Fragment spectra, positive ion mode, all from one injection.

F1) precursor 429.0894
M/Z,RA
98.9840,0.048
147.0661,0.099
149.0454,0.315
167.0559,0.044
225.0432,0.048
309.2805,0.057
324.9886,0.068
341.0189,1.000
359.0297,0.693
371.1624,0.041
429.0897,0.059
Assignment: Reads as siloxane background ion. It comes off at 13.9 min.

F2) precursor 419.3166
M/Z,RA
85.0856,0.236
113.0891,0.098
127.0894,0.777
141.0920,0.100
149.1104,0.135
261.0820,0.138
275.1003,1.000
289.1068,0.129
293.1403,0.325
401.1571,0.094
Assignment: Composition C26H43O4+; not identified further. A better scan would help confirm this. Much of the strong signal is not assigned to this ion. It comes off at 13.5 min.

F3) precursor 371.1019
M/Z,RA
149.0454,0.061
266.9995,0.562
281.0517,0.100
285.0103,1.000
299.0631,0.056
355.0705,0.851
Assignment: Reads as siloxane background ion. A better scan would help confirm this. It comes off at 14.0 min.

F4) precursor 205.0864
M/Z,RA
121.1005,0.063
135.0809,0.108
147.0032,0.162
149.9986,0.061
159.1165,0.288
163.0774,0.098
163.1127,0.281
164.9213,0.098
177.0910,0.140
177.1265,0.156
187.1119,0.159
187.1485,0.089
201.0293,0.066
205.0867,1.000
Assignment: Ion formula probably C12H13O3+. A better scan would help confirm this. It comes off at 14.2 min.

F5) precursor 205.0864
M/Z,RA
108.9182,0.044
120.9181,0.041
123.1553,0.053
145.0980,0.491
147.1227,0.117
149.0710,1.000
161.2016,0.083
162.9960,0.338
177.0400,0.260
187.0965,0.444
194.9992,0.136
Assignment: Composition C12H13O3+; not identified further. A better scan would help confirm this. Much of the strong signal is not assigned to this ion. It comes off at 14.2 min.

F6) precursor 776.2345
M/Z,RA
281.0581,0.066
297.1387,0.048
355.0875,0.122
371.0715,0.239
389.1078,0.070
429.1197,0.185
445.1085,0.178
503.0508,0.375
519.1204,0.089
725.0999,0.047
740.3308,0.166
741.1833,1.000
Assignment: Reads as siloxane background ion. A better scan would help confirm this. It comes off at 13.8 min.

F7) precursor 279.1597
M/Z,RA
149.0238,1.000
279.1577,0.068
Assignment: Tentatively Dibutyl phthalate, CCCCOC(=O)c1ccccc1C(=O)OCCCC or a related isomer (C16H22O4, [M+H]+). It comes off at 13.2 min.
Fragment ions: 149.0238 C8H5O3+ (loss of C8H18O); 279.1577 C16H23O4+ (precursor)
Structure candidates for C16H22O4 [M+H]+, most likely first: Dibutyl phthalate, CCCCOC(=O)c1ccccc1C(=O)OCCCC, p=0.52; Diisobutyl phthalate, CC(C)COC(=O)c1ccccc1C(=O)OCC(C)C, p=0.07; MEHP, CCCCC(CC)COC(=O)c1ccccc1C(=O)O, p=0.05; something else, p=0.36

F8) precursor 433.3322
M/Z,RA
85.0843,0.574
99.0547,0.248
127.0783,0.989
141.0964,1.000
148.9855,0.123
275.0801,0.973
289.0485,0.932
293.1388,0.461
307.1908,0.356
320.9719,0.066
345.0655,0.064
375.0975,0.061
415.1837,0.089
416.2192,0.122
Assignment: Ion formula probably C27H45O4+. A better scan would help confirm this. Much of the strong signal is not assigned to this ion. It comes off at 14.0 min.

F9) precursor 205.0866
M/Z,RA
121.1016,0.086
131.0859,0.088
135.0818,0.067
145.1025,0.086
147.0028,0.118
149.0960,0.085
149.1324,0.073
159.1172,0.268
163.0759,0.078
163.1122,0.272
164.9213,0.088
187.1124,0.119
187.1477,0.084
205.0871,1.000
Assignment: Ion formula probably C12H13O3+. A better scan would help confirm this. It comes off at 13.4 min.

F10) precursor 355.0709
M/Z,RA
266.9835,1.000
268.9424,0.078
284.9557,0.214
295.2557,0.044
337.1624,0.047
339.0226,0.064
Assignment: Reads as inorganic or metal-containing ion. It comes off at 13.7 min.

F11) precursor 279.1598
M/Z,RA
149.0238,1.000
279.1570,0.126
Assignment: C16H23O4+; most likely C16H22O4 as [M+H]+. No structure assigned. It comes off at 13.5 min.
Fragment ions: 149.0238 C8H5O3+ (loss of C8H18O); 279.1570 C16H23O4+ (precursor)
Structure candidates for C16H22O4 [M+H]+, most likely first: Dibutyl phthalate, CCCCOC(=O)c1ccccc1C(=O)OCCCC, p=0.16; Diisobutyl phthalate, CC(C)COC(=O)c1ccccc1C(=O)OCC(C)C, p=0.05; Octyl hydrogen phthalate, CCCCCCCCOC(=O)c1ccccc1C(=O)O, p=0.05; something else, p=0.74

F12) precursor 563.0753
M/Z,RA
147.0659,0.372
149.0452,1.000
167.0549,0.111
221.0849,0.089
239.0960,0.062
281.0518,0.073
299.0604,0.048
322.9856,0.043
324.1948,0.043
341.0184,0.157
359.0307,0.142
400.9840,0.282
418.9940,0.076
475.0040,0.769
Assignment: Reads as siloxane background ion. It comes off at 14.2 min.

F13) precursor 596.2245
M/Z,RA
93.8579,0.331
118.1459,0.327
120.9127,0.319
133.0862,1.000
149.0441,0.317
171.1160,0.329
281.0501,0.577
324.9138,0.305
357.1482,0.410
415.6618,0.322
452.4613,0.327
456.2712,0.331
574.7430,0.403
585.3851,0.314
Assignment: Reads as siloxane background ion. A better scan would help confirm this. It comes off at 13.2 min.

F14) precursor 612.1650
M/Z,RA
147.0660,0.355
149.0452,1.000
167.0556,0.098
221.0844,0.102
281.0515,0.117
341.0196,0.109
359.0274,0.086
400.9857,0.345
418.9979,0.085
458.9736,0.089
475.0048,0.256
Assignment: Reads as siloxane background ion. It comes off at 14.1 min.

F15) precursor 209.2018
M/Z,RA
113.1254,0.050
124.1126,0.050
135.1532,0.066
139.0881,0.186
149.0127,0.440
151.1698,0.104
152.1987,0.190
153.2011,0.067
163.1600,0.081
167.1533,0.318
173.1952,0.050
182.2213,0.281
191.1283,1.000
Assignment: Low-mass fragments fit 124.1126 C8H14N+. It comes off at 13.4 min.

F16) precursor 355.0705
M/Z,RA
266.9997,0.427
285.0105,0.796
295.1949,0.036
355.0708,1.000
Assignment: Reads as siloxane background ion. It comes off at 14.2 min.

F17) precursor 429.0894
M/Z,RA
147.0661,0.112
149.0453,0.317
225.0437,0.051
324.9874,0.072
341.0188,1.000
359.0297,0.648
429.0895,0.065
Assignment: Reads as siloxane background ion. It comes off at 13.7 min.

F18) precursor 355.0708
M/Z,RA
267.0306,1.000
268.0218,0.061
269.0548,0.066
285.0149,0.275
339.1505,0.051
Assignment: Reads as siloxane background ion. A better scan would help confirm this. It comes off at 13.8 min.

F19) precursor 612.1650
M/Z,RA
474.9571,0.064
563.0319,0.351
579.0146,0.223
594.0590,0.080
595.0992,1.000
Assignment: Reads as siloxane background ion. A better scan would help confirm this. It comes off at 14.1 min.

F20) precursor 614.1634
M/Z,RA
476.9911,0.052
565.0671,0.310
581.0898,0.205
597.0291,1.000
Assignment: Reads as siloxane background ion. A better scan would help confirm this. It comes off at 14.0 min.

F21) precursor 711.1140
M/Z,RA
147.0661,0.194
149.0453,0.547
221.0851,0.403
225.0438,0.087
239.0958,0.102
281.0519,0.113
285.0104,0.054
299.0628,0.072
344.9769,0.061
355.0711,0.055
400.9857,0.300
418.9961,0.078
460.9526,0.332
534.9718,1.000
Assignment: Reads as siloxane background ion. It comes off at 13.6 min.

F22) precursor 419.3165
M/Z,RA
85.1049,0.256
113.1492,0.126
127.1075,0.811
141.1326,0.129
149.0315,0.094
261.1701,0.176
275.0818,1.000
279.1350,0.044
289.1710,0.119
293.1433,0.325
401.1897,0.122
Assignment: Composition C26H43O4+; not identified further. A better scan would help confirm this. Much of the strong signal is not assigned to this ion. It comes off at 13.2 min.

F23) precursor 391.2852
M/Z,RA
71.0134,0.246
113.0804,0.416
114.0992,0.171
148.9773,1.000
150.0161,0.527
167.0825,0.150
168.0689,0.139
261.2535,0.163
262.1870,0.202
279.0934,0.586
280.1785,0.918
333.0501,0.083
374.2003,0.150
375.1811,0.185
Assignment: Ion formula probably C24H39O4+. A better scan would help confirm this. Much of the strong signal is not assigned to this ion. It comes off at 13.3 min.

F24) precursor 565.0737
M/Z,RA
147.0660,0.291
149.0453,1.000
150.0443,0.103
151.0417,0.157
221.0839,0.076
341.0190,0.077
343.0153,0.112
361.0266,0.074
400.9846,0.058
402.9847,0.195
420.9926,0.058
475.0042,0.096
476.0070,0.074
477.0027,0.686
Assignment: Reads as siloxane background ion. It comes off at 14.0 min.

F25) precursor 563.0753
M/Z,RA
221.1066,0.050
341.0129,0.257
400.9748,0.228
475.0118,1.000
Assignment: Reads as siloxane background ion. A better scan would help confirm this. It comes off at 14.0 min.

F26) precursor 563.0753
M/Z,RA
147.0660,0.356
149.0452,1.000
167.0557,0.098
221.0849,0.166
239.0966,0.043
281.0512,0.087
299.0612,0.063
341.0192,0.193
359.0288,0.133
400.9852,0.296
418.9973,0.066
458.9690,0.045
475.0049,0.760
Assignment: Reads as siloxane background ion. It comes off at 14.0 min.

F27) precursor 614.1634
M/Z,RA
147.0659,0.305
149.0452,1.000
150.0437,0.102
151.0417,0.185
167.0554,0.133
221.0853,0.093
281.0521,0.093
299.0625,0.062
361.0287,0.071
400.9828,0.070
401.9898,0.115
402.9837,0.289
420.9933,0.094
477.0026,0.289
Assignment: Reads as siloxane background ion. It comes off at 14.0 min.

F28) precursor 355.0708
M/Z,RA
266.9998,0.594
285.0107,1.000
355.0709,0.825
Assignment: Reads as siloxane background ion. It comes off at 13.8 min.

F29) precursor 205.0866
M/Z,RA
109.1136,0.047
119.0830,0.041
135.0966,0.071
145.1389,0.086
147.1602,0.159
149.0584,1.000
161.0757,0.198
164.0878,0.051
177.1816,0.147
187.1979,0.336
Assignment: Ion formula probably C12H13O3+. A better scan would help confirm this. It comes off at 13.4 min.
Fragment ions: 149.0584 C9H9O2+ (loss of C3H4O)

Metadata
MS platform: LTQ Velos ETD
Method: lipidomics LC-MS/MS positive mode
Run type: blank
Data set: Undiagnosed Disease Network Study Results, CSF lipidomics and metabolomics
